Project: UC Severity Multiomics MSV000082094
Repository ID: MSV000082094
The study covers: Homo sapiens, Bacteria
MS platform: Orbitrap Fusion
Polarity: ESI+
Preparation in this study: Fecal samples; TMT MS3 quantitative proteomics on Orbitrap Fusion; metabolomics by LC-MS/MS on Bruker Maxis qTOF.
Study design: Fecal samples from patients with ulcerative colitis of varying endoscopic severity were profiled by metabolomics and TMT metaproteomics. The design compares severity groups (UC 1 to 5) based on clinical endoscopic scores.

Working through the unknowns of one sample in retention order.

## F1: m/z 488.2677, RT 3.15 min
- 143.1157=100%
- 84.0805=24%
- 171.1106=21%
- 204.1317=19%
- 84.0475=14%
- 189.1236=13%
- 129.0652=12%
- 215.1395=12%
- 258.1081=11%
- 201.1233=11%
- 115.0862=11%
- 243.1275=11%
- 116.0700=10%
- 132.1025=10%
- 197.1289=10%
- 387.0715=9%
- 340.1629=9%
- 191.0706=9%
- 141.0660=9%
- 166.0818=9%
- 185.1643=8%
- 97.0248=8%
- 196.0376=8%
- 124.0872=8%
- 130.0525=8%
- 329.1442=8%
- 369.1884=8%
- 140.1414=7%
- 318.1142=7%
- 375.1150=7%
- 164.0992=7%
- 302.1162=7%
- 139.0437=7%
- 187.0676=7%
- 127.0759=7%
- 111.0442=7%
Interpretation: C21H38N5O8+; most likely C21H37N5O8 as [M+H]+. No structure assigned. This scan alone may not settle the call. Confidence 0.89.
Annotated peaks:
- 84.0805 C5H10N+
- 111.0442 C6H7O2+
- 115.0862 C5H11N2O+
- 116.0700 C5H10NO2+
- 129.0652 C5H9N2O2+
- 140.1414 C9H18N+
- 141.0660 C6H9N2O2+
- 166.0818 C4H12N3O4+
- 185.1643 C10H21N2O+
- 189.1236 C8H17N2O3+
- 201.1233 C9H17N2O3+
- 204.1317 C8H18N3O3+
- 243.1275 C6H19N4O6+
- 329.1442 C13H21N4O6+ (loss of C8H17NO2)
- 340.1629 C19H22N3O3+ (loss of C2H16N2O5)

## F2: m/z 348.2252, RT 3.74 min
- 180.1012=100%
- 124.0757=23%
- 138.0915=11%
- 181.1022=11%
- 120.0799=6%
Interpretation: Fragments with one fitting formula: 138.0915 C8H12NO+, 124.0757 C7H10NO+, 120.0799 C8H10N+.

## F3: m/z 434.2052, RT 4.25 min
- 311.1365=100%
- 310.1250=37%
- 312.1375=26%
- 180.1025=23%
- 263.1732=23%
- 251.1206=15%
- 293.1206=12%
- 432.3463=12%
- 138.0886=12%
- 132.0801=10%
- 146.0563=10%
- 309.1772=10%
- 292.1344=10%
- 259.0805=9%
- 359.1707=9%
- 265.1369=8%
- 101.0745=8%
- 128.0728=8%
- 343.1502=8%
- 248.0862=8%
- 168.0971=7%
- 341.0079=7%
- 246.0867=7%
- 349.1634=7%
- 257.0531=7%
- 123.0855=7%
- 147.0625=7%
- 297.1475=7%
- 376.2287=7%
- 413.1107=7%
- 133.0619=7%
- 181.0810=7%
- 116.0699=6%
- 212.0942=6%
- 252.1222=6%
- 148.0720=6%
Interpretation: Fragments with one fitting formula: 132.0801 C9H10N+, 116.0699 C5H10NO2+.

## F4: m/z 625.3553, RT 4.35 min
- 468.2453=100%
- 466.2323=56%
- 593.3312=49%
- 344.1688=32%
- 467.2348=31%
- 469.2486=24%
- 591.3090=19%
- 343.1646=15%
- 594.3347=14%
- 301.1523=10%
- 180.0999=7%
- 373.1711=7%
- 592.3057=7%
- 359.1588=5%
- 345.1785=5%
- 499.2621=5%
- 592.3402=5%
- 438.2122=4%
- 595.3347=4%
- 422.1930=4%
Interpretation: C34H49N4O7+; most likely C34H48N4O7 as [M+H]+. No structure assigned. Confidence 0.88.
Annotated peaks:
- 180.0999 C10H14NO2+
- 301.1523 C17H21N2O3+
- 344.1688 C16H26NO7+
- 345.1785 C19H25N2O4+
- 359.1588 C19H23N2O5+
- 422.1930 C25H28NO5+
- 468.2453 C26H34N3O5+ (loss of C8H15NO2)
- 499.2621 C29H39O7+ (loss of C5H10N4)
- 593.3312 C33H45N4O6+ (loss of CH4O)

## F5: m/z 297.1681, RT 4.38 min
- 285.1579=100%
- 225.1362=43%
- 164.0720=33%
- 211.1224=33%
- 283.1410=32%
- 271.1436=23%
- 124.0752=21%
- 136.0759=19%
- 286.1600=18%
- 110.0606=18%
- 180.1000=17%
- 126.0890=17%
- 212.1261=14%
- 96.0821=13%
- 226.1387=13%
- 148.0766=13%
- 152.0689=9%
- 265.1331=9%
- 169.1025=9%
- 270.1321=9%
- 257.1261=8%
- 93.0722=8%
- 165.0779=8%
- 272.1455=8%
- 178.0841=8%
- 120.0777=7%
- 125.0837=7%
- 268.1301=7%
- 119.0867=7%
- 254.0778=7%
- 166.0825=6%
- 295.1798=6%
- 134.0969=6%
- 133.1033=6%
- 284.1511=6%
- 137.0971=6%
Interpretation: Fragments with one fitting formula: 136.0759 C8H10NO+, 110.0606 C6H8NO+. Possible markers: 136.0759 (tyrosine immonium).

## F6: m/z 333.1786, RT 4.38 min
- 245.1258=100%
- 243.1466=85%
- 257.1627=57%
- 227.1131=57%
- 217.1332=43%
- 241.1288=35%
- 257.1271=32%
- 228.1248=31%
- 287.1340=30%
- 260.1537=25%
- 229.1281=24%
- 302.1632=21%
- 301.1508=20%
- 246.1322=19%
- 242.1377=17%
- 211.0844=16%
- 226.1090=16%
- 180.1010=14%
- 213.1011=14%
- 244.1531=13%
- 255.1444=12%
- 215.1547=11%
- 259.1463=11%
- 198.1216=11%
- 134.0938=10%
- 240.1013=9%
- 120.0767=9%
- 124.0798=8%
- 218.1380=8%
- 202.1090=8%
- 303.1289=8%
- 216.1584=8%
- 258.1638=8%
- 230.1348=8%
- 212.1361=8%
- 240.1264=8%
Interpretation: C18H25N2O4+; most likely C18H24N2O4 as [M+H]+. No structure assigned. Confidence 0.82.
Annotated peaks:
- 180.1010 C10H14NO2+ (loss of C8H11NO2)
- 213.1011 C13H13N2O+ (loss of C5H12O3)
- 217.1332 C13H17N2O+ (loss of C5H8O3)
- 240.1013 C15H14NO2+ (loss of C3H11NO2)
- 242.1377 C12H20NO4+ (loss of C6H5N)
- 243.1466 C15H19N2O+ (loss of C3H6O3)
- 244.1531 C12H22NO4+ (loss of C6H3N)
- 245.1258 C14H17N2O2+ (loss of C4H8O2)
- 257.1271 C15H17N2O2+ (loss of C3H8O2)
- 257.1627 C16H21N2O+ (loss of C2H4O3)
- 301.1508 C17H21N2O3+ (loss of CH4O)

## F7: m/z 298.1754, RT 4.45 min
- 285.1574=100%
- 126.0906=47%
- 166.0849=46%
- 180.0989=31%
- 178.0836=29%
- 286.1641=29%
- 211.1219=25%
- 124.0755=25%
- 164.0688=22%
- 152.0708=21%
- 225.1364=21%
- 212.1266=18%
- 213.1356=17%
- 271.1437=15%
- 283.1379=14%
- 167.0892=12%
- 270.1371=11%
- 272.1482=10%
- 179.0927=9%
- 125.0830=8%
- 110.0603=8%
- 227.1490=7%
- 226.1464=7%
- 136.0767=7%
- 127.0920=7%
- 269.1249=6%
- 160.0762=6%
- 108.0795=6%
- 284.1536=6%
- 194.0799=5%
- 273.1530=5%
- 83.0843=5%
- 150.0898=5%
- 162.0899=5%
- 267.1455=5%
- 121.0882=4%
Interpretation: Fragments with one fitting formula: 152.0708 C8H10NO2+, 124.0755 C7H10NO+, 110.0603 C6H8NO+.

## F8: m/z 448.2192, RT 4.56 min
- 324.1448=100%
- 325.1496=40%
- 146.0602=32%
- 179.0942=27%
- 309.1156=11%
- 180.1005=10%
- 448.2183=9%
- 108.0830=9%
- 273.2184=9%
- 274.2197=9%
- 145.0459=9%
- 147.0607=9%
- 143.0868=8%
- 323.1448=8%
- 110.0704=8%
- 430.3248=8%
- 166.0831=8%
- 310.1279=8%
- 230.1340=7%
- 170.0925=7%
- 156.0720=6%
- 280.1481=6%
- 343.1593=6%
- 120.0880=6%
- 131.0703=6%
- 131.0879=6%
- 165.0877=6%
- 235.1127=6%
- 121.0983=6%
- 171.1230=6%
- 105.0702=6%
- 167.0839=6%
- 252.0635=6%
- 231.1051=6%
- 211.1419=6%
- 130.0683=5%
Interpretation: Fragments with one fitting formula: 105.0702 C8H9+.

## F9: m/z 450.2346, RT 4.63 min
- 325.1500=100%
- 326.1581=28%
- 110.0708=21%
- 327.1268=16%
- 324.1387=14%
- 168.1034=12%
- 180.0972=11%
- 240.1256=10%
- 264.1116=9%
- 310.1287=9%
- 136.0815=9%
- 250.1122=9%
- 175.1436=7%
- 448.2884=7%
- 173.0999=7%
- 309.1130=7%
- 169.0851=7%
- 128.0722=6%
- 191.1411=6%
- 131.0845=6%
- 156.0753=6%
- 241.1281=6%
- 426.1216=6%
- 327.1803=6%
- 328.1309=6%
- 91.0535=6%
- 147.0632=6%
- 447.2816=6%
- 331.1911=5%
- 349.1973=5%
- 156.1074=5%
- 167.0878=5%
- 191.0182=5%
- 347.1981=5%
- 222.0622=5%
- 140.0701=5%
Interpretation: Fragments with one fitting formula: 131.0845 C10H11+, 91.0535 C7H7+.

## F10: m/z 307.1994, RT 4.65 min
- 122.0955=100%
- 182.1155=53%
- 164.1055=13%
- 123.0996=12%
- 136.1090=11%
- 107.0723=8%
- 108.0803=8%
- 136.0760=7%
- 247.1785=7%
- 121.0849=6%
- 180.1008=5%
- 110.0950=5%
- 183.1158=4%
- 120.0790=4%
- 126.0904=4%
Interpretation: Ion formula probably C17H27N2O3+. Confidence 0.51.
Annotated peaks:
- 108.0803 C7H10N+ (loss of C10H17NO3)
- 110.0950 C7H12N+ (loss of C10H15NO3)
- 120.0790 C8H10N+ (loss of C9H17NO3)
- 121.0849 C5H13O3+ (loss of C12H14N2)
- 122.0955 C8H12N+ (loss of C9H15NO3)
- 126.0904 C7H12NO+ (loss of C10H15NO2)
- 136.0760 C8H10NO+ (loss of C9H17NO2)
- 164.1055 C10H14NO+ (loss of C7H13NO2)
- 180.1008 C10H14NO2+ (loss of C7H13NO)
- 182.1155 C10H16NO2+ (loss of C7H11NO)
- 183.1158 C14H15+ (loss of C3H12N2O3)
- 247.1785 C15H23N2O+ (loss of C2H4O2)

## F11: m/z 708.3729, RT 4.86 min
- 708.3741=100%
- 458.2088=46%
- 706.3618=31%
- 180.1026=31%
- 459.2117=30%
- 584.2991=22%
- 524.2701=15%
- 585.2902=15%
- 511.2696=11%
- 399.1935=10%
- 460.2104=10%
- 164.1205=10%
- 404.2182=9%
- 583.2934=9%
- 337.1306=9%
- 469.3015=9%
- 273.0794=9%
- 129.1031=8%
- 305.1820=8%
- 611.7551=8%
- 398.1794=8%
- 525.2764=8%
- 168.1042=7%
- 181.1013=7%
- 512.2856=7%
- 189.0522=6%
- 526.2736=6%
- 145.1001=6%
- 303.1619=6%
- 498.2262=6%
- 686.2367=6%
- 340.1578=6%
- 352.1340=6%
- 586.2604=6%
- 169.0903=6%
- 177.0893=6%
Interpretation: Fragments with one fitting formula: 145.1001 C11H13+.

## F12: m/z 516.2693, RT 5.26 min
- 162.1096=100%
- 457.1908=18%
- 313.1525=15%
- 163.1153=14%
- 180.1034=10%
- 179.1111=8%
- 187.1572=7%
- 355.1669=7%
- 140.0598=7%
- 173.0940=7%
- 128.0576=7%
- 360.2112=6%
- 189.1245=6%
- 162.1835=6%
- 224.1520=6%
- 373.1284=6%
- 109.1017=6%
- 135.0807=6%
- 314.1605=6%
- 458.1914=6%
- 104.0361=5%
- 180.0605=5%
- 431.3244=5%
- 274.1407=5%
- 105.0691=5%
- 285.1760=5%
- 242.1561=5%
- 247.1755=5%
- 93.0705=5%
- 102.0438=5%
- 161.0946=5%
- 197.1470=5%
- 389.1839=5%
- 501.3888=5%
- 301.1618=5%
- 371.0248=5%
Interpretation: Fragments with one fitting formula: 135.0807 C9H11O+, 109.1017 C8H13+.

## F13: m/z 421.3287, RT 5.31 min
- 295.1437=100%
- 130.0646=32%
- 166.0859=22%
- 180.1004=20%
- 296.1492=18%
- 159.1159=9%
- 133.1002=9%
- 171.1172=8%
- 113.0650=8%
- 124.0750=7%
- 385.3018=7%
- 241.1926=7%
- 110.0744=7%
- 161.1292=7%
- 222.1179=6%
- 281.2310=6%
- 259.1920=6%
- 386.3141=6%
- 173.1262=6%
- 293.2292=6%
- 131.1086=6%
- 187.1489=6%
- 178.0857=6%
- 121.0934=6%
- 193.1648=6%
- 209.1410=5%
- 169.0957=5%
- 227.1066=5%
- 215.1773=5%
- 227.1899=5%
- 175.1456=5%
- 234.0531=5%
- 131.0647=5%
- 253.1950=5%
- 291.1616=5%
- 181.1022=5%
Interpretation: Fragments with one fitting formula: 159.1159 C12H15+, 133.1002 C10H13+, 130.0646 C9H8N+. Possible markers: 130.0646 (indole methylene).

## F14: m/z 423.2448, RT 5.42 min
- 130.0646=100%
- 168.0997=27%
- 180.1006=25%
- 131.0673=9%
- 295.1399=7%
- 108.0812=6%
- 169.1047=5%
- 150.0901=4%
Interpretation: C25H32N3O3+; most likely C25H31N3O3 as [M+H]+. No structure assigned. The selected precursor is its M+1 isotope peak. Confidence 0.82.

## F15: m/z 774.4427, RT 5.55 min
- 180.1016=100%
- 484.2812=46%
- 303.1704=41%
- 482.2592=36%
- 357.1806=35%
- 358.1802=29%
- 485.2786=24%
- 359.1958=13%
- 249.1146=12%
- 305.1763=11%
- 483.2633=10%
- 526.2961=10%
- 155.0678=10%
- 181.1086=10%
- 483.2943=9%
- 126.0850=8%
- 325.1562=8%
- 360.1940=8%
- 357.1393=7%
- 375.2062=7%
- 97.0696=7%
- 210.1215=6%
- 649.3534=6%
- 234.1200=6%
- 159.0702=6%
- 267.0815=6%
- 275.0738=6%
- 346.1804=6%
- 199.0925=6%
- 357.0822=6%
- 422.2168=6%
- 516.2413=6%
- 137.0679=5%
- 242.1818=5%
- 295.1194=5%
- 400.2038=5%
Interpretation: Ion formula probably C43H60N5O8+. Confidence 0.60.
Annotated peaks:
- 180.1016 C10H14NO2+
- 199.0925 C5H15N2O6+
- 210.1215 C10H16N3O2+
- 267.0815 C8H15N2O8+
- 295.1194 C21H15N2+
- 346.1804 C23H24NO2+
- 357.1393 C14H21N4O7+
- 358.1802 C24H24NO2+
- 360.1940 C24H26NO2+
- 485.2786 C31H37N2O3+
- 516.2413 C25H34N5O7+

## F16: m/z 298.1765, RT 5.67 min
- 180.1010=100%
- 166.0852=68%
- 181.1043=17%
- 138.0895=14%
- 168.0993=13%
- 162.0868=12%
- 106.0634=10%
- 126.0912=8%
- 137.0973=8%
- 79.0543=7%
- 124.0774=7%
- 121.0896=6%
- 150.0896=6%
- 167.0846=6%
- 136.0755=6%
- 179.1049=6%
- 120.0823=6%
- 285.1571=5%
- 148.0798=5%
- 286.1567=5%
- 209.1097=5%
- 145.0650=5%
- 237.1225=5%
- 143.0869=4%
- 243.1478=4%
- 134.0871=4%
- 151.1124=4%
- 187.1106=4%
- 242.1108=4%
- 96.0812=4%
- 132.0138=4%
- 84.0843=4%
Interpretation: Ranked ion formulas (unconfirmed): C19H24NO2+ (score 0.39, explains 59%). Fragments with one fitting formula: 136.0755 C8H10NO+, 126.0912 C7H12NO+, 79.0543 C6H7+.
